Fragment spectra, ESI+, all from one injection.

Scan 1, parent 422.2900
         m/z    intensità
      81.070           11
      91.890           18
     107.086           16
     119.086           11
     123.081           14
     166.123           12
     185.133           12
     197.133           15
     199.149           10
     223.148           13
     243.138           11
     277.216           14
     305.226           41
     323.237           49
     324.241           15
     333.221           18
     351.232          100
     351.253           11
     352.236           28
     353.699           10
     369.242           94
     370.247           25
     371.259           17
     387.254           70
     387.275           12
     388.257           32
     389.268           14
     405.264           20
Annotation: Tentatively 3a-7,12-diketo-cholanic-acid, CC(CCC(=O)O)C1CCC2C3C(=O)CC4CC(O)CCC4(C)C3CC(=O)C12C or a related isomer (C24H36O5, [M+NH4]+). Likely class: Steroids and steroid derivatives. Retention 3.9 min.
Annotated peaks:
- 405.264 C24H37O5+ loss of NH3
- 387.254 C24H35O4+ loss of H2O + NH3
- 369.242 C24H33O3+ loss of 2 H2O + NH3
- 351.253 C21H35O4+ loss of C3H5NO
- 351.232 C24H31O2+ loss of H9NO3
- 333.221 C24H29O+ loss of H11NO4
- 323.237 C23H31O+ loss of CH9NO4
- 305.226 C23H29+
- 277.216 C18H29O2+
- 223.148 C17H19+
- 199.149 C15H19+
- 197.133 C15H17+
- 185.133 C14H17+
- 166.123 C10H16NO+
- 123.081 C8H11O+
- 119.086 C9H11+
- 107.086 C8H11+
- 81.070 C6H9+
Chance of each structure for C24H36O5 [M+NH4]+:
- 3a-7,12-diketo-cholanic-acid, CC(CCC(=O)O)C1CCC2C3C(=O)CC4CC(O)CCC4(C)C3CC(=O)C12C (33%)
- 3alpha-Hydroxy-1,7-dioxo-5beta-cholan-24-oic Acid, CC(CCC(=O)O)C1CCC2C3C(=O)CC4CC(O)CC(=O)C4(C)C3CCC12C (5%)
- CC(CCC(=O)O)C1CCC2C3CC(=O)C4CC(=O)CCC4(C)C3CC(O)C12C (3%)
- none of these (59%)

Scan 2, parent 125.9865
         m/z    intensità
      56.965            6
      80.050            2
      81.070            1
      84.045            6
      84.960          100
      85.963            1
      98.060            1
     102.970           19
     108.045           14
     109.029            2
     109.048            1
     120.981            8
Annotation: Probably not a sample metabolite as such: calcium adduct ion, CaC3H4NO2+. Retention 3.9 min.

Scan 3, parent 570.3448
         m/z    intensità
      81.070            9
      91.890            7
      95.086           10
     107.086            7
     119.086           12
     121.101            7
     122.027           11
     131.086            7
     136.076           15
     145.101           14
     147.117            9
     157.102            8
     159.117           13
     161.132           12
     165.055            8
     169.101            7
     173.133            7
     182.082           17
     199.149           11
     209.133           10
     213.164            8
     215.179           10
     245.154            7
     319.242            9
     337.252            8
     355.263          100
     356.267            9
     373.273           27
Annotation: Tentative composition C33H48NO7+. A better scan would help confirm this. Retention 3.9 min.
Annotated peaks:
- 355.263 C24H35O2+
- 337.252 C24H33O+
- 319.242 C24H31+
- 245.154 C16H21O2+
- 215.179 C16H23+
- 213.164 C16H21+
- 209.133 C16H17+
- 199.149 C15H19+
- 182.082 C9H12NO3+
- 173.133 C13H17+
- 169.101 C13H13+
- 165.055 C9H9O3+
- 161.132 C12H17+
- 159.117 C12H15+
- 157.102 C12H13+
- 147.117 C11H15+
- 145.101 C11H13+
- 136.076 C8H10NO+
- 131.086 C10H11+
- 121.101 C9H13+
- 119.086 C9H11+
- 107.086 C8H11+
- 95.086 C7H11+
- 81.070 C6H9+

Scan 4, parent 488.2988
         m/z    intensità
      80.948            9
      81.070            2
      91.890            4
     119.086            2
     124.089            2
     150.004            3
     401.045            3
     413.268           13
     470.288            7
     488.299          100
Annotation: Tentatively glycocholic acid, CC(CCC(=O)NCC(=O)O)C1CCC2C3C(O)CC4CC(O)CCC4(C)C3CC(O)C12C or a related isomer (C26H43NO6, [M+Na]+). Likely class: Steroids and steroid derivatives. Retention 3.9 min.
Annotated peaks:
- 488.299 C26H43NNaO6+ (precursor)
- 470.288 C26H41NNaO5+ loss of H2O
- 413.268 C24H38NaO4+ loss of C2H5NO2
- 150.004 C3H4NO6+
- 119.086 C9H11+
- 81.070 C6H9+
Chance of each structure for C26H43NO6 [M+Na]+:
- glycocholic acid, CC(CCC(=O)NCC(=O)O)C1CCC2C3C(O)CC4CC(O)CCC4(C)C3CC(O)C12C (33%)
- CC(CCC(=O)NCC(=O)O)C1CCC2C3CC(O)C4CC(O)CCC4(C)C3CC(O)C12C (11%)
- CC(CCC(=O)O)C1CCC2C3C(O)CC4CC(OC(=O)CN)CCC4(C)C3CC(O)C12C (7%)
- CC(CCC(=O)NCC(=O)O)C1CCC2C3(O)CCC4CC(O)CCC4(C)C3CC(O)C12C (6%)
- none of these (43%)

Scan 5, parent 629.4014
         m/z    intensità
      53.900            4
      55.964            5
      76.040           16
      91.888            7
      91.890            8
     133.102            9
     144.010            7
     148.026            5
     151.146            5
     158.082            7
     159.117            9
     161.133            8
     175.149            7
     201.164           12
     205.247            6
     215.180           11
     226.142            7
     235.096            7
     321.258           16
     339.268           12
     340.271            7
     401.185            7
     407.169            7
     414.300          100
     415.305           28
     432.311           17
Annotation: C32H57N2O10+; most likely C32H53NO10 as [M+NH4]+. No structure assigned. Retention 3.9 min.

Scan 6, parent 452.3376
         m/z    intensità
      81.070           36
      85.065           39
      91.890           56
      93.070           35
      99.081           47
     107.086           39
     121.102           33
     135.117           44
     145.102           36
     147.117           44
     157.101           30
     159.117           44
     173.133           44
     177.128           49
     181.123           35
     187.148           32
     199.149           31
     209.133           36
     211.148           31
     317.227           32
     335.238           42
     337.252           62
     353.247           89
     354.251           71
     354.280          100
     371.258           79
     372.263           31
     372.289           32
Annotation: Tentative composition C26H46NO5+. Retention 3.9 min.
Annotated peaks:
- 372.289 C24H38NO2+ loss of C2H8O3
- 371.258 C24H35O3+ loss of C2H11NO2
- 354.280 C24H36NO+ loss of C2H10O4
- 353.247 C24H33O2+ loss of C2H13NO3
- 337.252 C24H33O+
- 335.238 C24H31O+
- 211.148 C16H19+
- 209.133 C16H17+
- 199.149 C15H19+
- 187.148 C14H19+
- 181.123 C11H17O2+
- 177.128 C12H17O+
- 173.133 C13H17+
- 159.117 C12H15+
- 157.101 C12H13+
- 147.117 C11H15+
- 145.102 C11H13+
- 135.117 C10H15+
- 121.102 C9H13+
- 107.086 C8H11+
- 99.081 C6H11O+
- 93.070 C7H9+
- 85.065 C5H9O+
- 81.070 C6H9+
Chance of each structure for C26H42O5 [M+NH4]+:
- CCOC(=O)CCC(C)C1CCC2C3C(=O)CC4CC(O)CCC4(C)C3CC(O)C12C (12%)
- none of these (88%)

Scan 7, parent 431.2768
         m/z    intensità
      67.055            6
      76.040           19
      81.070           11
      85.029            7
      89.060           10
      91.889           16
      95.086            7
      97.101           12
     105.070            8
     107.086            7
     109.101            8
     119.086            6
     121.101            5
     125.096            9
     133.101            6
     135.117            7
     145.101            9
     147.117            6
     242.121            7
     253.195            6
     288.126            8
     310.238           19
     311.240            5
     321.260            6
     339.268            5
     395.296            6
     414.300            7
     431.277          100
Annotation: Composition C24H40NaO5+; not identified further. Likely class: Steroids and steroid derivatives. Another ion of the same compound would help confirm this. Retention 4.0 min.
Annotated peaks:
- 431.277 C24H40NaO5+ (precursor)
- 339.268 C24H35O+ loss of H5NaO4
- 147.117 C11H15+
- 145.101 C11H13+
- 135.117 C10H15+
- 133.101 C10H13+
- 125.096 C8H13O+
- 121.101 C9H13+
- 119.086 C9H11+
- 109.101 C8H13+
- 107.086 C8H11+
- 105.070 C8H9+
- 97.101 C7H13+
- 95.086 C7H11+
- 85.029 C4H5O2+
- 81.070 C6H9+
- 67.055 C5H7+

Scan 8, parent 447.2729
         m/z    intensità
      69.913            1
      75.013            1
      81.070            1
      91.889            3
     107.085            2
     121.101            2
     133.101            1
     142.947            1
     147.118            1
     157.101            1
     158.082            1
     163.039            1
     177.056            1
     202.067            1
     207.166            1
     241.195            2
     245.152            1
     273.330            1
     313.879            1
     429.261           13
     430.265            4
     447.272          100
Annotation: Tentative composition C24H40NaO6+. A better scan would help confirm this. Retention 4.0 min.
Annotated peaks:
- 447.272 C24H40NaO6+ (precursor)
- 429.261 C24H38NaO5+ loss of H2O
- 245.152 C14H22NaO2+
- 241.195 C18H25+
- 177.056 C10H9O3+
- 163.039 C9H7O3+
- 157.101 C12H13+
- 147.118 C11H15+
- 133.101 C10H13+
- 121.101 C9H13+
- 107.085 C8H11+
- 81.070 C6H9+

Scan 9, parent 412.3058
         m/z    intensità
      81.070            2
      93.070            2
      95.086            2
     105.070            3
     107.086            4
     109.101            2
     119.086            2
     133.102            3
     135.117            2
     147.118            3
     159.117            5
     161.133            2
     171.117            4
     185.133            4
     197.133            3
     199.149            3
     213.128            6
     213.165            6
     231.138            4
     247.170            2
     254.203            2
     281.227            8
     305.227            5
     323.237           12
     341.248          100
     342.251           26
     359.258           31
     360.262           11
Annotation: Tentatively Norcholic acid, CC(CC(=O)O)C1CCC2C3C(O)CC4CC(O)CCC4(C)C3CC(O)C12C (C23H38O5, [M+NH4]+). Likely class: Steroids and steroid derivatives. Retention 4.0 min.
Annotated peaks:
- 359.258 C23H35O3+ loss of 2 H2O + NH3
- 341.248 C23H33O2+ loss of H9NO3
- 323.237 C23H31O+ loss of H11NO4
- 281.227 C21H29+
- 213.165 C16H21+
- 213.128 C15H17O+
- 171.117 C13H15+
- 159.117 C12H15+
Chance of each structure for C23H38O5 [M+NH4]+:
- Norcholic acid, CC(CC(=O)O)C1CCC2C3C(O)CC4CC(O)CCC4(C)C3CC(O)C12C (53%)
- CC(CCC(=O)O)C1CCC2C1C(O)CC1C2C(O)CC2CC(O)CCC21C (8%)
- CC(CCC(=O)O)C1CCC2C3C(O)CC4CC(O)CCC4C3CC(O)C12C (5%)
- Noravicholic acid, CC(CC(=O)O)C1C(O)CC2C3C(O)CC4CC(O)CCC4(C)C3CCC21C (4%)
- CC(CCC(=O)O)C1C(O)CC2C1CCC1C2C(O)CC2CC(O)CCC21C (4%)
- none of these (26%)

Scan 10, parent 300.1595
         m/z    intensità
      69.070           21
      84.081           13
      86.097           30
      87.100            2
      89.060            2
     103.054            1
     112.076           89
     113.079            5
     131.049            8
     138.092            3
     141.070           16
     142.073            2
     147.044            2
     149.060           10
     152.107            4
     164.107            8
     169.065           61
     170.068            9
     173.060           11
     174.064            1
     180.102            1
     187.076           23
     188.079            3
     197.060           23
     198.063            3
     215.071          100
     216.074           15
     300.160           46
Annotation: Tentatively O=C(C=CC=CC=Cc1ccc(O)c(O)c1)N1CCCCC1 (C18H21NO3, [M+H]+). Retention 4.0 min.
Annotated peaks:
- 300.160 C18H22NO3+ (precursor)
- 215.071 C13H11O3+ loss of C5H11N
- 197.060 C13H9O2+
- 187.076 C12H11O2+
- 173.060 C11H9O2+
- 169.065 C12H9O+
- 164.107 C10H14NO+
- 149.060 C9H9O2+
- 141.070 C11H9+
- 131.049 C9H7O+
- 112.076 C6H10NO+
- 86.097 C5H12N+
- 84.081 C5H10N+
- 69.070 C5H9+
Chance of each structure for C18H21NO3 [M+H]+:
- O=C(C=CC=CC=Cc1ccc(O)c(O)c1)N1CCCCC1 (56%)
- none of these (44%)

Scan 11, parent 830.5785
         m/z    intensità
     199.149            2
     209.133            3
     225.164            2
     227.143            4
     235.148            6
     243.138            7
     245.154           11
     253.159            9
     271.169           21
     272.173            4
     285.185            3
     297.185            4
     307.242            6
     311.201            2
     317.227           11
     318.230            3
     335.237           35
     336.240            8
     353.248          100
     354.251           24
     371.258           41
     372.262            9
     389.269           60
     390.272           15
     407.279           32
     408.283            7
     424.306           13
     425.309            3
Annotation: Tentatively 3-alpha-7-beta-12-keto, CC(CCC(=O)O)C1CCC2C3C(O)CC4CC(O)CCC4(C)C3CC(=O)C12C (C24H38O5, [2M+NH4]+). Likely class: Steroids and steroid derivatives. Another ion of the same compound would help confirm this. Retention 4.0 min.
Annotated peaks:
- 424.306 C24H42NO5+
- 407.279 C24H39O5+
- 389.269 C24H37O4+
- 371.258 C24H35O3+
- 353.248 C24H33O2+
- 335.237 C24H31O+
- 317.227 C24H29+
- 307.242 C23H31+
- 271.169 C18H23O2+
- 253.159 C18H21O+
- 245.154 C16H21O2+
- 243.138 C16H19O2+
- 235.148 C18H19+

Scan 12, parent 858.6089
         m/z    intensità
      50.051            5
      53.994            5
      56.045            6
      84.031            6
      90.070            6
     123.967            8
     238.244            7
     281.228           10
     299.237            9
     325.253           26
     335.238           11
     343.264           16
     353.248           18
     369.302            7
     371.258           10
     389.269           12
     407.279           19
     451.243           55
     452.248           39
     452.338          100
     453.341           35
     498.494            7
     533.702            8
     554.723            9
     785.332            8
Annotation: Tentative composition C50H84NO10+. Another ion of the same compound would help confirm this. Retention 4.0 min.
Annotated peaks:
- 452.338 C26H46NO5+
- 452.248 C20H38NO10+
- 451.243 C35H31+
- 407.279 C24H39O5+
- 389.269 C24H37O4+
- 371.258 C24H35O3+
- 369.302 C22H41O4+
- 353.248 C24H33O2+
- 343.264 C23H35O2+
- 335.238 C24H31O+
- 325.253 C23H33O+
- 299.237 C21H31O+
- 281.228 C21H29+

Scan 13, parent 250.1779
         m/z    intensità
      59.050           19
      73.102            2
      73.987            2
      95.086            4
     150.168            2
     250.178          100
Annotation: Tentatively 13-aminotridec-8-enoic acid, NCCCCC=CCCCCCCC(=O)O or a related isomer (C13H25NO2, [M+Na]+). Likely class: Fatty Acyls. Another ion of the same compound would help confirm this. Retention 4.1 min.
Annotated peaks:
- 250.178 C13H25NNaO2+ (precursor)
- 95.086 C7H11+
- 73.102 C5H13+
- 59.050 C3H7O+

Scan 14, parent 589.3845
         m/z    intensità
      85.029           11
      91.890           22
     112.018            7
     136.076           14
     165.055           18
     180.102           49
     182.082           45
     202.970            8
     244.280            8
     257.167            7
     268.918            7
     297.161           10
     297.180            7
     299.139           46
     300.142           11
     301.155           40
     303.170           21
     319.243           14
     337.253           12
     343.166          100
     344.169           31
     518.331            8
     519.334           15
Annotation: Likely Tyr-CA, CC(CCC(=O)NC(Cc1ccc(O)cc1)C(=O)O)C1CCC2C3C(O)CC4CC(O)CCC4(C)C3CC(O)C12C or a close isomer (C33H49NO7, [M+NH4]+). Likely class: Steroids and steroid derivatives. Retention 4.1 min.
Annotated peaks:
- 519.334 C30H47O7+ loss of C3H6N2
- 343.166 C19H23N2O4+
- 337.253 C24H33O+
- 319.243 C24H31+
- 303.170 C17H23N2O3+
- 301.155 C17H21N2O3+
- 299.139 C17H19N2O3+
- 297.161 C18H21N2O2+
- 182.082 C9H12NO3+
- 180.102 C10H14NO2+
- 165.055 C9H9O3+
- 136.076 C8H10NO+
- 85.029 C4H5O2+
Chance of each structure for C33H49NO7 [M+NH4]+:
- Tyr-CA, CC(CCC(=O)NC(Cc1ccc(O)cc1)C(=O)O)C1CCC2C3C(O)CC4CC(O)CCC4(C)C3CC(O)C12C (27%)
- Tyr-aMCA, CC(CCC(=O)NC(Cc1ccc(O)cc1)C(=O)O)C1CCC2C3C(O)C(O)C4CC(O)CCC4(C)C3CCC12C (in silico) (5%)
- none of these (68%)

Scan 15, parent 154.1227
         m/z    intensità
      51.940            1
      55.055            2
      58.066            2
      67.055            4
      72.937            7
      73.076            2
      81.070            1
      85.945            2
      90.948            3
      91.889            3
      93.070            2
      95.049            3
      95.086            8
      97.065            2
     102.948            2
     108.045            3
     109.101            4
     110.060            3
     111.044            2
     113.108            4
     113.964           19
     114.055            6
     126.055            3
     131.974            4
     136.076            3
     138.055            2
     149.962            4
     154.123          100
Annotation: Tentative composition C9H16NO+. A better scan would help confirm this. Retention 4.2 min.

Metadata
Organism: Homo sapiens
MS platform: Q Exactive
Preparation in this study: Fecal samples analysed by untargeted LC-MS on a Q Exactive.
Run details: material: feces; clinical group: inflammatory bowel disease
Data set: IBD Stool Samples Metabolomics
